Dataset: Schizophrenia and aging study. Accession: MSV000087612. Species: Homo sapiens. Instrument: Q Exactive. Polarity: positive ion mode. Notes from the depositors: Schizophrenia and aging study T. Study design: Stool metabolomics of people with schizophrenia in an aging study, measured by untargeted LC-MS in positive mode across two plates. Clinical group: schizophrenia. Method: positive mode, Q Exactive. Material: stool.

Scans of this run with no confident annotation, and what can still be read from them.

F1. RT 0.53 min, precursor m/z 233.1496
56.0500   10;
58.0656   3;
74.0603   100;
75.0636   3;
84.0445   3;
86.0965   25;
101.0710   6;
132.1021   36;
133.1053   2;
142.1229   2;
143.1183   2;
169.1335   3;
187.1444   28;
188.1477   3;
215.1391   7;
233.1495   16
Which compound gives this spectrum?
Likely formula C10H20N2O4 ([M+H]+, ion C10H21N2O4+). Confidence 0.99.
Structure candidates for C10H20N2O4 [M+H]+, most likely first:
- Threonylleucine, CC(C)CC(NC(=O)C(N)C(C)O)C(=O)O 0.30
- Thr-Ile, CCC(C)C(NC(=O)C(N)C(C)O)C(=O)O 0.10
- not listed 0.60
Peak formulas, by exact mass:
- 233.1495 precursor
- 215.1391 C10H19N2O3+ (H2O lost)
- 187.1444 C9H19N2O2+ (CH2O2 lost)
- 132.1021 C6H14NO2+ (C4H7NO2 lost)
- 101.0710 C4H9N2O+ (C6H12O3 lost)
- 86.0965 C5H12N+ (C5H9NO4 lost)
- 74.0603 C3H8NO+ (C7H13NO3 lost)
- 56.0500 C3H6N+ (C7H15NO4 lost)

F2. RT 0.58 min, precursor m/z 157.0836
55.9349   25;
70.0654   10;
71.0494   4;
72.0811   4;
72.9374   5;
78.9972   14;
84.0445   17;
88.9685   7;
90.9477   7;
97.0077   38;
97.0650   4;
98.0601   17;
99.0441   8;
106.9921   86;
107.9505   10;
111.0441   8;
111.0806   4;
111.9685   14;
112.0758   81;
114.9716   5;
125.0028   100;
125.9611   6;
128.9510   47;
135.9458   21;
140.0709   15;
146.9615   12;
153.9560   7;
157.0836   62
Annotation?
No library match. No confident formula. By mass alone: 112.0758 C6H10NO+, 111.0441 C6H7O2+, 99.0441 C5H7O2+, 98.0601 C5H8NO+, 84.0445 C4H6NO+.

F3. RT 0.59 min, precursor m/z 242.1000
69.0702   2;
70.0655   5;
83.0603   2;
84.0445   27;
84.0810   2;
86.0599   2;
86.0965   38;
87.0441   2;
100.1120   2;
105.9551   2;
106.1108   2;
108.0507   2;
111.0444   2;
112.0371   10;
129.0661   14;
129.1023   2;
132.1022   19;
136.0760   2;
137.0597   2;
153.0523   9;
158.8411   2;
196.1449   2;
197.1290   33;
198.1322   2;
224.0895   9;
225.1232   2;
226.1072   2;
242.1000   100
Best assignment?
[M+Na]+ of C9H17NO5; best candidate, uncertain: pantothenic acid, CC(C)(CO)C(O)C(=O)NCCC(=O)O. Confidence 0.59.
Structure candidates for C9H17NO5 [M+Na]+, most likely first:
- pantothenic acid, CC(C)(CO)C(O)C(=O)NCCC(=O)O 0.59
- not listed 0.41
Peak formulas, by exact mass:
- 242.1000 precursor
- 224.0895 C9H15NNaO4+ (H2O lost)
- 153.0523 C6H10NaO3+ (C3H7NO2 lost)
- 137.0597 C8H9O2+ (CH8NNaO3 lost)
- 136.0760 C8H10NO+ (CH7NaO4 lost)
- 132.1022 C6H14NO2+ (C3H3NaO3 lost)
- 112.0371 C3H7NNaO2+ (C6H10O3 lost)
- 111.0444 C6H7O2+ (C3H10NNaO3 lost)
- 100.1120 C6H14N+ (C3H3NaO5 lost)
- 87.0441 C4H7O2+ (C5H10NNaO3 lost)
- 86.0965 C5H12N+ (C4H5NaO5 lost)
- 86.0599 C4H8NO+ (C5H9NaO4 lost)
- 84.0810 C5H10N+ (C4H7NaO5 lost)
- 84.0445 C4H6NO+ (C5H11NaO4 lost)
- 70.0655 C4H8N+ (C5H9NaO5 lost)
- 69.0702 C5H9+ (C4H8NNaO5 lost)

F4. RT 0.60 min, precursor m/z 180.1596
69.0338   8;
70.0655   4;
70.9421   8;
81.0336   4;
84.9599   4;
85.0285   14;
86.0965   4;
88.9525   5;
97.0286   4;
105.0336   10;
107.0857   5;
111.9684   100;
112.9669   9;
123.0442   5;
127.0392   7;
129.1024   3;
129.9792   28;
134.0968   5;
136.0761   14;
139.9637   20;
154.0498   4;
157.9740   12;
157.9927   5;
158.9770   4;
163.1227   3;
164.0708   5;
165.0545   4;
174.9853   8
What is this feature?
Likely inorganic or metal-containing ion. This scan alone may not settle the call. Confidence 0.78.

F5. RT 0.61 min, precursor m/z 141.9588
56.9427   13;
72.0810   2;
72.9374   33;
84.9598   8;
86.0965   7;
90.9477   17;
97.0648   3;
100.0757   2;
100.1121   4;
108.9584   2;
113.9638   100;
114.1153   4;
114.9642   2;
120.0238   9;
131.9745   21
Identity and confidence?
Likely inorganic or metal-containing ion. Confidence 0.80.

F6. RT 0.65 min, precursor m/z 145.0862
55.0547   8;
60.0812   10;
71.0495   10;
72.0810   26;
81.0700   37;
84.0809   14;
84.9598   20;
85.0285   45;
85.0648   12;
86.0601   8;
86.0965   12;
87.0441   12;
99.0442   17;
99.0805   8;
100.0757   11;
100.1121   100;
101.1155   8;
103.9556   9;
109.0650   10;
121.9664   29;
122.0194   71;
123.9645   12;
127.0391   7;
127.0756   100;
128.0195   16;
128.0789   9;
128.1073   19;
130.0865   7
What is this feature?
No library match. No confident formula. Losses from the precursor: H2O to 127.0756, C2H6O to 99.0442, C2H4O2 to 85.0648, CH2O2 + H2O to 81.0700. By mass alone: 127.0756 C7H11O2+, 100.0757 C5H10NO+, 99.0805 C6H11O+, 99.0442 C5H7O2+, 87.0441 C4H7O2+, 86.0601 C4H8NO+, 85.0648 C5H9O+, 85.0285 C4H5O2+, 84.0809 C5H10N+, 81.0700 C6H9+, 72.0810 C4H10N+, 71.0495 C4H7O+, 55.0547 C4H7+.

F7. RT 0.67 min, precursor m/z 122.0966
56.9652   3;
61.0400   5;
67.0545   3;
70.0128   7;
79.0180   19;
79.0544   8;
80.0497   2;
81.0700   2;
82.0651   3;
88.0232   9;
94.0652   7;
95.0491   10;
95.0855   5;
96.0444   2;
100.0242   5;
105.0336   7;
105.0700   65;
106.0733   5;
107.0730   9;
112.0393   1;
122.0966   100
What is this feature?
Likely formula C8H11N ([M+H]+, ion C8H12N+). Confidence 0.83.
Structure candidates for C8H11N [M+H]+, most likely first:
- Phenethylamine, NCCc1ccccc1 0.15
- 2,6-Xylidine, Cc1cccc(C)c1N 0.06
- not listed 0.79
Peak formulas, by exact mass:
- 122.0966 precursor
- 105.0700 C8H9+ (NH3 lost)
- 95.0855 C7H11+ (HCN lost)
- 94.0652 C6H8N+ (C2H4 lost)
- 82.0651 C5H8N+ (C3H4 lost)
- 79.0544 C6H7+ (C2H5N lost)
- 67.0545 C5H7+ (C3H5N lost)

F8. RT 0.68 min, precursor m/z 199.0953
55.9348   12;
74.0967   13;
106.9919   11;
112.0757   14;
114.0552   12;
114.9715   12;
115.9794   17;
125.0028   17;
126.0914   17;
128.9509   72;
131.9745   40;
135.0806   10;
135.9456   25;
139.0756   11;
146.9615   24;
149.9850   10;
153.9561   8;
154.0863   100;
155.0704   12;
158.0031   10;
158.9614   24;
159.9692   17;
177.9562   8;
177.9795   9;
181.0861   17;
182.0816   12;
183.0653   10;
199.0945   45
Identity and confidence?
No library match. No confident formula. Losses from the precursor: CH2O2 + H2O to 135.0806. By mass alone: 155.0704 C8H11O3+, 154.0863 C8H12NO2+, 139.0756 C8H11O2+, 135.0806 C9H11O+, 126.0914 C7H12NO+.

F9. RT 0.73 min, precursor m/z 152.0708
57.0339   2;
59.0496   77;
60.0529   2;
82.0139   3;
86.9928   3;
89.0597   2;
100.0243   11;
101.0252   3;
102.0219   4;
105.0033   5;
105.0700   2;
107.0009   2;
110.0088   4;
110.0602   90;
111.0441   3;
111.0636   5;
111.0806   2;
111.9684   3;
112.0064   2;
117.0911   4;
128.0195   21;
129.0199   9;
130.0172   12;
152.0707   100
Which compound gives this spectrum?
[M+H]+ of C8H9NO2, probably Acetaminophen, CC(=O)Nc1ccc(O)cc1. Confidence 0.89.
Structure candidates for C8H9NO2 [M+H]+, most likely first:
- Acetaminophen, CC(=O)Nc1ccc(O)cc1 0.89
- not listed 0.11
Peak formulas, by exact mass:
- 152.0707 precursor
- 110.0602 C6H8NO+ (C2H2O lost)
- 59.0496 C3H7O+ (C5H3NO lost)

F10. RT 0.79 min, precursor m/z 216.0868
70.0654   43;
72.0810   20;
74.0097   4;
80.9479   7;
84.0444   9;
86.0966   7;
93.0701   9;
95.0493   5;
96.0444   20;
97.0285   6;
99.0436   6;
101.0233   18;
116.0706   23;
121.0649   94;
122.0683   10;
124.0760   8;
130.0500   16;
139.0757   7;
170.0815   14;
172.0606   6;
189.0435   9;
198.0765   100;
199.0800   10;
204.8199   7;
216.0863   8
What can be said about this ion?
[M+H]+ of C9H13NO5, probably Succinyl-L-proline, O=C(O)CCC(=O)N1CCCC1C(=O)O. Confidence 0.86.
Structure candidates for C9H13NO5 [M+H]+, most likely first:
- Succinyl-L-proline, O=C(O)CCC(=O)N1CCCC1C(=O)O 0.86
- not listed 0.14
Peak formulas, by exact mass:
- 216.0863 precursor
- 198.0765 C9H12NO4+ (H2O lost)
- 172.0606 C7H10NO4+ (C2H4O lost)
- 170.0815 C8H12NO3+ (CH2O2 lost)
- 139.0757 C8H11O2+ (CH3NO3 lost)
- 130.0500 C5H8NO3+ (C4H6O2 lost)
- 124.0760 C7H10NO+ (C2H4O4 lost)
- 121.0649 C8H9O+ (CH5NO4 lost)
- 116.0706 C5H10NO2+ from *N1CCCC1C(=O)O
- 101.0233 C4H5O3+ from *C(=O)CCC(=O)O
- 99.0436 C5H7O2+ (C4H7NO3 lost)
- 97.0285 C5H5O2+ (C4H9NO3 lost)
- 96.0444 C5H6NO+ (C4H8O4 lost)
- 95.0493 C6H7O+ (C3H7NO4 lost)
- 93.0701 C7H9+ (C2H5NO5 lost)
- 86.0966 C5H12N+ (C4H2O5 lost)
- 84.0444 C4H6NO+ (C5H8O4 lost)
- 72.0810 C4H10N+ (C5H4O5 lost)
- 70.0654 C4H8N+ pyrrolinium (proline/pyrrolidine immonium)

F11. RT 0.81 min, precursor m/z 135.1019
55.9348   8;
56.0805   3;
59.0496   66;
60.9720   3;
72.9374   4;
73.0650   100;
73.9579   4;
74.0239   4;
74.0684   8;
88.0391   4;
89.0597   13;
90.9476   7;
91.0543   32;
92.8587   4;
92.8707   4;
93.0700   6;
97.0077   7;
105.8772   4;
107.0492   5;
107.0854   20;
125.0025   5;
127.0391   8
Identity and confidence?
[M+H]+ of C6H14O3, probably 2-(2-Ethoxyethoxy)ethanol, CCOCCOCCO. Confidence 0.76.
Structure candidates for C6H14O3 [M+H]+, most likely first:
- 2-(2-Ethoxyethoxy)ethanol, CCOCCOCCO 0.76
- not listed 0.24
Peak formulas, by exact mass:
- 89.0597 C4H9O2+ (C2H6O lost)
- 73.0650 C4H9O+ from *CCOCC
- 59.0496 C3H7O+ (C3H8O2 lost)

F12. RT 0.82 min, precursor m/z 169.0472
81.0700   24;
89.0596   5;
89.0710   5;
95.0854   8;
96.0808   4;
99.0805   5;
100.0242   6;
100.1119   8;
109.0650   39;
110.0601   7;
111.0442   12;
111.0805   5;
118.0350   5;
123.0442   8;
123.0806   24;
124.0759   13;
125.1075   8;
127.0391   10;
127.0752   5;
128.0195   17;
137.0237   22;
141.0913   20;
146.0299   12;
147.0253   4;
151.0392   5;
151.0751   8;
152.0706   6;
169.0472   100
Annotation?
Ion formula C6H10NaO4+; adduct and structure open. This ion alone may not settle the call. Some main peaks are unassigned, so the spectrum may be mixed.

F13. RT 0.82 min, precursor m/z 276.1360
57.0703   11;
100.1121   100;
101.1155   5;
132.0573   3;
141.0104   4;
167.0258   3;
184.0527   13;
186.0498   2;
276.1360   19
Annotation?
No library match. Ranked ion formulas (unconfirmed): C12H23NO4P+, score 0.62. If C12H23NO4P+: fragments: 100.1121 C6H14N+, 57.0703 C4H9+.

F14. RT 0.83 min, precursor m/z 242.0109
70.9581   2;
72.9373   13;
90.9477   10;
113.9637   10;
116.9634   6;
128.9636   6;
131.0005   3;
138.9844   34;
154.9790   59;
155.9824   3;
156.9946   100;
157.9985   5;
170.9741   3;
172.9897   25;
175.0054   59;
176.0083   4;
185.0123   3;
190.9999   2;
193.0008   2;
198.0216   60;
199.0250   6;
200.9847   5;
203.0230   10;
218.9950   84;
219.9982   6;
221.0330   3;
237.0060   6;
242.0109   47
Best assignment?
Probably not a sample metabolite as such: iron adduct ion, FeC8H12NO4+. Confidence 0.91.

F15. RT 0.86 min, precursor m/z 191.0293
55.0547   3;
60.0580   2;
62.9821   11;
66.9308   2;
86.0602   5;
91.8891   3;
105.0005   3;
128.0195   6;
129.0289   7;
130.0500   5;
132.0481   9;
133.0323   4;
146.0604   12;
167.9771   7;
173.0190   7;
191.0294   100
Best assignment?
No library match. No confident formula. Losses from the precursor: H2O to 173.0190.

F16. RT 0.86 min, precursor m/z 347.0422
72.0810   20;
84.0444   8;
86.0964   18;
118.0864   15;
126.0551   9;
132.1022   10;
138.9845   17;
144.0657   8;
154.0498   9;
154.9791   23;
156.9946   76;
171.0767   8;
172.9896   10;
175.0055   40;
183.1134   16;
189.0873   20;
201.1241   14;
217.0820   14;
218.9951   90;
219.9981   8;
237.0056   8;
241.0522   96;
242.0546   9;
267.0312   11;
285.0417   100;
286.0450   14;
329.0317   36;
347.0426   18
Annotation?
Likely metal adduct ion. Confidence 0.59.

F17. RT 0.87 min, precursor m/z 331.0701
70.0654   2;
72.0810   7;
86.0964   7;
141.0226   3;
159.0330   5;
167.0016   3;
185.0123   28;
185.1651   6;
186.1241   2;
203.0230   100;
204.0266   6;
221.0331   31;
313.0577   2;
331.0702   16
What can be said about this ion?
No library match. No confident formula. Losses from the precursor: C6H10O4 to 185.0123. By mass alone: 86.0964 C5H12N+, 72.0810 C4H10N+.

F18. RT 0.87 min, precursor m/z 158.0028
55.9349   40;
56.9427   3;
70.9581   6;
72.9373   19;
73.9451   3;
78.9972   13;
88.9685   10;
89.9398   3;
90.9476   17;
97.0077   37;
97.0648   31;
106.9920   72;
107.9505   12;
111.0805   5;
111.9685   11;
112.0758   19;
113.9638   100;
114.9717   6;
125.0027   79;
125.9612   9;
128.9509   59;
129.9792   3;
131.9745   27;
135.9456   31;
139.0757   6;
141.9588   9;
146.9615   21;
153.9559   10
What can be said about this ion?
Probably not a sample metabolite as such: iron adduct ion, FeC5H10O2+. Confidence 0.97.

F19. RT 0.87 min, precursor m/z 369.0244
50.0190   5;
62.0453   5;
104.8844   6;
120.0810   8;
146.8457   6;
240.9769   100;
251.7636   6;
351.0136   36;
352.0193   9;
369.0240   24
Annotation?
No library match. Ranked ion formulas (unconfirmed): C15H15BrFN2O3+, score 0.55. If right, neutral C15H14BrFN2O3, [M+H]+. If C15H15BrFN2O3+: assigned ions: 351.0136 C15H13BrFN2O2+, 240.9769 C9H7BrFN2+, 120.0810 C8H10N+. Losses from the precursor: H2O to 351.0136.
